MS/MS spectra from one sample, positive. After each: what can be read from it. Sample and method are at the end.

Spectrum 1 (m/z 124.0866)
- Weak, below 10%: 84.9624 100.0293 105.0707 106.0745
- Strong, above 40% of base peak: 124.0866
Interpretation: Best ion formula, uncertain: C6H10N3+. A better scan would help confirm this. RT = 3.5 min

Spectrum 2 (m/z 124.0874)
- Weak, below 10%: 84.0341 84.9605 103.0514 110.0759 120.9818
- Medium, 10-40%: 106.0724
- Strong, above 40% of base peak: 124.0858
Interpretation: C6H10N3+; most likely C6H9N3 as [M+H]+. No structure assigned. RT = 3.5 min

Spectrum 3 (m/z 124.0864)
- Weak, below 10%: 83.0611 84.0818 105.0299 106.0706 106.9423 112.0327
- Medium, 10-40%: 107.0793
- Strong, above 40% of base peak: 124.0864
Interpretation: Best ion formula, uncertain: C6H10N3+. A better scan would help confirm this. RT = 3.6 min

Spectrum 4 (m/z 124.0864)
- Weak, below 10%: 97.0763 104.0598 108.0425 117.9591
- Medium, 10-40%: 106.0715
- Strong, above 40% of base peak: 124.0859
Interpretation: Best ion formula, uncertain: C6H10N3+. A better scan would help confirm this. RT = 3.6 min

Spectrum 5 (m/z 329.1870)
- Weak, below 10%: 94.0307 99.1177 [C7H15+] 118.0687 120.0797 [C8H10N+] 148.0435 181.0716 185.1572 209.0988 229.1257 243.1363 [C16H19O2+]
- Medium, 10-40%: 149.0797
- Strong, above 40% of base peak: 148.0754 [C9H10NO+] 208.0982 [C14H12N2+•] 329.1865 [C19H25N2O3+ precursor]
Interpretation: Best ion formula, uncertain: C19H25N2O3+. RT = 3.6 min

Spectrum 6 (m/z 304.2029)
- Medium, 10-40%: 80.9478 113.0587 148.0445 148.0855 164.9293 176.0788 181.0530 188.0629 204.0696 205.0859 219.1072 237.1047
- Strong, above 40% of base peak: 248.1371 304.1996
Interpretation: Best ion formula, uncertain: C17H26N3O2+. A better scan would help confirm this. RT = 3.6 min

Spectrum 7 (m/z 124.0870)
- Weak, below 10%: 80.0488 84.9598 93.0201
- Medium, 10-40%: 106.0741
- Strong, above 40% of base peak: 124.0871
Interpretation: C6H10N3+; most likely C6H9N3 as [M+H]+. No structure assigned. RT = 3.6 min

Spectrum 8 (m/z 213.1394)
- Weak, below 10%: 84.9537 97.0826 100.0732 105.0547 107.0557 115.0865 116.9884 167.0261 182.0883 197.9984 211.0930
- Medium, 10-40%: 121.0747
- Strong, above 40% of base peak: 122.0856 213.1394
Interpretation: C14H17N2+; most likely C14H16N2 as [M+H]+. No structure assigned. RT = 3.6 min

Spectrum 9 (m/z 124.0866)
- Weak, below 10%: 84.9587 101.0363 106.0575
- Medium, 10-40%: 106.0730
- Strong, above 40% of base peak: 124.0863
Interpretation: The ion is C6H10N3+. A better scan would help confirm this. RT = 3.7 min

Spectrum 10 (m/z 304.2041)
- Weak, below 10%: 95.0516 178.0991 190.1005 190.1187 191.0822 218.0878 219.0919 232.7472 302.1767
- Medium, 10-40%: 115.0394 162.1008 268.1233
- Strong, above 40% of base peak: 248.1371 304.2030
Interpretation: Best ion formula, uncertain: C17H26N3O2+. A better scan would help confirm this. RT = 3.7 min

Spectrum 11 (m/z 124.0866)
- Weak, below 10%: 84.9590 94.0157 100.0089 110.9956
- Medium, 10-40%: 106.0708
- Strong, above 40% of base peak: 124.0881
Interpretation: The ion is C6H10N3+. A better scan would help confirm this. RT = 3.7 min

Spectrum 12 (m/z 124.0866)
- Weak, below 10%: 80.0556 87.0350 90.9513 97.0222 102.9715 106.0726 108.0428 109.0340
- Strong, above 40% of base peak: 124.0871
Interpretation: Best ion formula, uncertain: C6H10N3+. A better scan would help confirm this. RT = 3.7 min

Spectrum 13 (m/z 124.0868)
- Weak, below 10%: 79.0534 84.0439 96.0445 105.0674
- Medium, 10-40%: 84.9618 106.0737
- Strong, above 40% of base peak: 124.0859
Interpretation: The ion is C6H10N3+. A better scan would help confirm this. RT = 3.7 min

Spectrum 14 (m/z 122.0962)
- Weak, below 10%: 77.0157 79.0557 106.0738 107.0147 108.0235
- Medium, 10-40%: 122.0969 [C8H12N+ precursor]
- Strong, above 40% of base peak: 105.0699 [C8H9+]
Interpretation: The ion is C8H12N+. A better scan would help confirm this. RT = 3.8 min

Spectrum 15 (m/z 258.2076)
- Weak, below 10%: 83.0859 [C6H11+] 87.1003 132.0596 209.1185 212.2008 [C13H26NO+] 213.1079 217.1072 224.0568 232.1619 253.0556
- Medium, 10-40%: 86.0950 127.1099 133.1063
- Strong, above 40% of base peak: 132.1012 [C6H14NO2+]
Interpretation: [M+H]+ of C14H27NO3; a weak lead is Leu-C8:0, CCCCCCCC(=O)NC(CC(C)C)C(=O)O or something close to it. Class: Carboxylic acids and derivatives. A better scan would help confirm this. RT = 3.8 min.
Possible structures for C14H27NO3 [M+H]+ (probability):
Leu-C8:0, CCCCCCCC(=O)NC(CC(C)C)C(=O)O: 0.29
not listed: 0.71

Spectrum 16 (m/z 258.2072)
- Weak, below 10%: 109.0726 118.9175 133.0723 133.1120 179.0126 204.0611 212.2374 218.1068 227.9581 229.1507 233.1457
- Medium, 10-40%: 127.1132
- Strong, above 40% of base peak: 86.0962 [C5H12N+] 132.1017 [C6H14NO2+]
Interpretation: C14H28NO3+; most likely C14H27NO3 as [M+H]+. No structure assigned. Class: Carboxylic acids and derivatives. A better scan would help confirm this. RT = 3.9 min.
Possible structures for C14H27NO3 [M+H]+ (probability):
3-methyl-2-(octanoylamino)pentanoic acid, CCCCCCCC(=O)NC(C(=O)O)C(C)CC (in silico): 0.08
Leu-C8:0, CCCCCCCC(=O)NC(CC(C)C)C(=O)O: 0.04
not listed: 0.88

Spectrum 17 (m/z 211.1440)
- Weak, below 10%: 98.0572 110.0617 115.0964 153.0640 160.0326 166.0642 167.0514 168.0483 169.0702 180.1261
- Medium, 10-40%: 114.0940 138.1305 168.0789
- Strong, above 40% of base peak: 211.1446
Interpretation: Best ion formula, uncertain: C11H19N2O2+. RT = 3.9 min

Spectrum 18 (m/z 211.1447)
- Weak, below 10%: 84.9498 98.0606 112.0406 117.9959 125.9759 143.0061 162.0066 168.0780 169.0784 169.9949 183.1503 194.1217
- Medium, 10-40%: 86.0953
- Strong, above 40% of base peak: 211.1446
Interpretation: C11H19N2O2+; most likely C11H18N2O2 as [M+H]+. No structure assigned. RT = 3.9 min

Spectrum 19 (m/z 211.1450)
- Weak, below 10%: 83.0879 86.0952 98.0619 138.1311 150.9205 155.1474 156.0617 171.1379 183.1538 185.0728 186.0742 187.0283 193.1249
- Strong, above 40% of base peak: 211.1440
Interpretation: The ion is C11H19N2O2+. RT = 3.9 min

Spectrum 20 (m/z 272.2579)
- Weak, below 10%: 83.0124 129.0442 130.0327 201.0808 214.9933 226.1996 242.0029 251.9840 268.9221
- Medium, 10-40%: 227.2572 272.2592 [C16H34NO2+ precursor]
- Strong, above 40% of base peak: 226.2535 [C15H32N+]
Interpretation: Best ion formula, uncertain: C16H34NO2+. RT = 4.2 min

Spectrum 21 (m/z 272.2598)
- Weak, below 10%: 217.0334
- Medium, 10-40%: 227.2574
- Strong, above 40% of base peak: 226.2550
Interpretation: The ion is C16H34NO2+. A better scan would help confirm this. RT = 4.2 min

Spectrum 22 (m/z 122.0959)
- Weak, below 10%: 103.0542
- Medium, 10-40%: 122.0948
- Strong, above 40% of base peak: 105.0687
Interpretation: Best ion formula, uncertain: C8H12N+. A better scan would help confirm this. RT = 4.2 min

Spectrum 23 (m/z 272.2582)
- Weak, below 10%: 132.0978 154.0118 163.9860 174.0998 177.0103 215.0575 230.0602 230.9859 245.0754 253.2323 256.9435 270.2705
- Medium, 10-40%: 227.2543
- Strong, above 40% of base peak: 226.2531 [C15H32N+]
Interpretation: Best ion formula, uncertain: C16H34NO2+. RT = 4.2 min.
Possible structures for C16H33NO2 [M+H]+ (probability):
2-(decylamino)hexanoic acid, CCCCCCCCCCNC(CCCC)C(=O)O: 0.12
not listed: 0.88

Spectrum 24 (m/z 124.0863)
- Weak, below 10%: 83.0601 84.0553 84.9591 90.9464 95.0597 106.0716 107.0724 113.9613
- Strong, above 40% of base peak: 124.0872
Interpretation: The ion is C6H10N3+. A better scan would help confirm this. RT = 4.2 min

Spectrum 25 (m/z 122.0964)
- Weak, below 10%: 79.0516 105.0433 106.0755
- Medium, 10-40%: 122.0960 [C8H12N+ precursor]
- Strong, above 40% of base peak: 105.0693 [C8H9+]
Interpretation: The ion is C8H12N+. A better scan would help confirm this. RT = 4.3 min

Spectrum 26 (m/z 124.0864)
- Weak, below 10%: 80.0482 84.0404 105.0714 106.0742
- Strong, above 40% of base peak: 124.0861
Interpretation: Best ion formula, uncertain: C6H10N3+. A better scan would help confirm this. RT = 4.3 min

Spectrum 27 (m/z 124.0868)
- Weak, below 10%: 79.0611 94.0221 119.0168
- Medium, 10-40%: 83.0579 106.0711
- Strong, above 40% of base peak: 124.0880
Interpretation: Best ion formula, uncertain: C6H10N3+. RT = 4.3 min

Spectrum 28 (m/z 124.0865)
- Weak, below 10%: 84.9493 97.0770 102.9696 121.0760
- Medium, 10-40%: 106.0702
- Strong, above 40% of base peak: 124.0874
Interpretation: The ion is C6H10N3+. A better scan would help confirm this. RT = 4.3 min

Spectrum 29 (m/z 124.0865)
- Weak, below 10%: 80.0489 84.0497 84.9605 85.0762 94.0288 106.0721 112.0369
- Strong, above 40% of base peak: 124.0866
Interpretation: Best ion formula, uncertain: C6H10N3+. A better scan would help confirm this. RT = 4.4 min

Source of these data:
Acquired on: maXis 4G
Run type: blank
Method: direct injection, maXis 4G
Study: AMG Bloom Attack untreated supernatant
